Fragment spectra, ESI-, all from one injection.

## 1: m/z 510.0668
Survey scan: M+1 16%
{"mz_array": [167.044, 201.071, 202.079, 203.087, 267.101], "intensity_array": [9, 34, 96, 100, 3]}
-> Ranked ion formulas (unconfirmed): C16H20N3O14S-, score 0.20. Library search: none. It comes off at 270 s. Collision energy 40.

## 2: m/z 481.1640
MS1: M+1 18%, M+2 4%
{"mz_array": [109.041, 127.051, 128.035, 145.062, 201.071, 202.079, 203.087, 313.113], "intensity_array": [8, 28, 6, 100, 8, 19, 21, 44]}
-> By mass alone: 145.062 C5H9N2O3-, 128.035 C5H6NO3-, 127.051 C5H7N2O2-, 109.041 C5H5N2O-. Ranked ion formulas (unconfirmed): C16H30N6O7PS-, score 0.12. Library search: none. It comes off at 270 s. Collision energy 40.

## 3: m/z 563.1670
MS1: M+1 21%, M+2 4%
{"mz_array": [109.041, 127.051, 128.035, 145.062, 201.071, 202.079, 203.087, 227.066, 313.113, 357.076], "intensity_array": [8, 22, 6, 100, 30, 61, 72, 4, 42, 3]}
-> By mass alone: 145.062 C5H9N2O3-, 128.035 C5H6NO3-, 127.051 C5H7N2O2-, 109.041 C5H5N2O-. No formula scored well. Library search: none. It comes off at 270 s. Collision energy 40.

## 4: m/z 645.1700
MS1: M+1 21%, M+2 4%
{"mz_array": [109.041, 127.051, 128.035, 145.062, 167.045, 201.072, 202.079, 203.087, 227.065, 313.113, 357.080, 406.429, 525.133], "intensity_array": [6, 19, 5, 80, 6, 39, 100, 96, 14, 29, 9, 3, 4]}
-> By mass alone: 145.062 C5H9N2O3-, 128.035 C5H6NO3-, 127.051 C5H7N2O2-, 109.041 C5H5N2O-. No formula scored well. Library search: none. It comes off at 270 s. Collision energy 40.

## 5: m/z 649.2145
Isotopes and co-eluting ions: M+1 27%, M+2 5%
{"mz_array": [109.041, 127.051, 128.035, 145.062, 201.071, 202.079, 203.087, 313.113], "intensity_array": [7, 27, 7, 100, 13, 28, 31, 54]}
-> By mass alone: 145.062 C5H9N2O3-, 128.035 C5H6NO3-, 127.051 C5H7N2O2-, 109.041 C5H5N2O-. Ranked ion formulas (unconfirmed): C32H33N4O11-, score 0.16. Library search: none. It comes off at 271 s. Collision energy 40.

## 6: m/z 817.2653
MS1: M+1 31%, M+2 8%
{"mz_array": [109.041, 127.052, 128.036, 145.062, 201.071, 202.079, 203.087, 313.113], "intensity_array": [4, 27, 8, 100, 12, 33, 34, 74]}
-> By mass alone: 145.062 C5H9N2O3-, 128.036 C5H6NO3-, 127.052 C5H7N2O2-. No formula scored well. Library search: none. It comes off at 271 s. Collision energy 40.

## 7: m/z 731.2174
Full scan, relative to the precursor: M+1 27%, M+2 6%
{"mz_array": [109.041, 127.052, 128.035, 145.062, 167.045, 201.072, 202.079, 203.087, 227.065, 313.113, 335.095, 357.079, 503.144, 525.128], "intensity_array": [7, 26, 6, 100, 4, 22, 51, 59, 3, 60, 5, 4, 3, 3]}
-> By mass alone: 145.062 C5H9N2O3-, 128.035 C5H6NO3-, 127.052 C5H7N2O2-, 109.041 C5H5N2O-. No formula scored well. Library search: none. It comes off at 271 s. Collision energy 40.

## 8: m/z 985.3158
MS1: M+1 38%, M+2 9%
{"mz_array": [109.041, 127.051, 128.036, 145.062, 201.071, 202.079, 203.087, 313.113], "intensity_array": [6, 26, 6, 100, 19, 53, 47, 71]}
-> By mass alone: 145.062 C5H9N2O3-, 128.036 C5H6NO3-, 127.051 C5H7N2O2-, 109.041 C5H5N2O-. No formula scored well. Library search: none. It comes off at 271 s. Collision energy 40.

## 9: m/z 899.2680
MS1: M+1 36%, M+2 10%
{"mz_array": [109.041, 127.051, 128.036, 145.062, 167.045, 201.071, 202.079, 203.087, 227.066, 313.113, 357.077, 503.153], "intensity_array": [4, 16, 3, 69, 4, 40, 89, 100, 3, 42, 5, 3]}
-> By mass alone: 145.062 C5H9N2O3-, 127.051 C5H7N2O2-. No formula scored well. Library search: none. It comes off at 271 s. Collision energy 40.

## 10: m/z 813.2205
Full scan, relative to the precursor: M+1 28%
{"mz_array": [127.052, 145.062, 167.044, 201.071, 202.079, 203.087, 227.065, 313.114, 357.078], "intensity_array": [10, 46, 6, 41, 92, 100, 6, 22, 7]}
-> By mass alone: 145.062 C5H9N2O3-, 127.052 C5H7N2O2-. No formula scored well. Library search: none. It comes off at 271 s. Collision energy 40.

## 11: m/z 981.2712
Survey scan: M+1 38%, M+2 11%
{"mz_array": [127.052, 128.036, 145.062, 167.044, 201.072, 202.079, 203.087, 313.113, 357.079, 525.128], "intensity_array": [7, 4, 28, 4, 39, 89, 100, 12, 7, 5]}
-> By mass alone: 145.062 C5H9N2O3-, 127.052 C5H7N2O2-. No formula scored well. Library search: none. It comes off at 271 s. Collision energy 40.

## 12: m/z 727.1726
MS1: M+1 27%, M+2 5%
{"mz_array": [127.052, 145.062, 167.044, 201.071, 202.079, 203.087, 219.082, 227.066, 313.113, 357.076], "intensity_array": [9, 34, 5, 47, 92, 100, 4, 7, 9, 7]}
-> By mass alone: 145.062 C5H9N2O3-, 127.052 C5H7N2O2-. No formula scored well. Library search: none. It comes off at 272 s. Collision energy 40.

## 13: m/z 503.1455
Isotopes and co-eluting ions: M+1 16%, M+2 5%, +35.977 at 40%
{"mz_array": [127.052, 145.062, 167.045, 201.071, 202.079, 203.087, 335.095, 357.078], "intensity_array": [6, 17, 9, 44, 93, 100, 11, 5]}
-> Ranked ion formulas (unconfirmed): C27H23N2O8-, score 0.74. Top candidate: [M-H]- of C27H24N2O8. If C27H23N2O8-: assigned ions: 357.078 C22H13O5-, 145.062 C5H9N2O3-, 127.052 C5H7N2O2-. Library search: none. It comes off at 272 s. Collision energy 40.

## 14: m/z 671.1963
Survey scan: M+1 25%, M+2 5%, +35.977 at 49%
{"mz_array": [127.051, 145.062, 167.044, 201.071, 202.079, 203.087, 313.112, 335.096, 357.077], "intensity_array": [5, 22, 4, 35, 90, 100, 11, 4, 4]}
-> By mass alone: 145.062 C5H9N2O3-, 127.051 C5H7N2O2-. No formula scored well. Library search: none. It comes off at 272 s. Collision energy 40.

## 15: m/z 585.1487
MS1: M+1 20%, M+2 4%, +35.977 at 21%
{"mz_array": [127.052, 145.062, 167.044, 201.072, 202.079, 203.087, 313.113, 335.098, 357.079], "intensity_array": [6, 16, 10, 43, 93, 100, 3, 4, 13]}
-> By mass alone: 145.062 C5H9N2O3-, 127.052 C5H7N2O2-. No formula scored well. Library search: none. It comes off at 272 s. Collision energy 40.

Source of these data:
Acquired on: Thermo Orbitrap Exploris 120
Run type: pooled QC
Sample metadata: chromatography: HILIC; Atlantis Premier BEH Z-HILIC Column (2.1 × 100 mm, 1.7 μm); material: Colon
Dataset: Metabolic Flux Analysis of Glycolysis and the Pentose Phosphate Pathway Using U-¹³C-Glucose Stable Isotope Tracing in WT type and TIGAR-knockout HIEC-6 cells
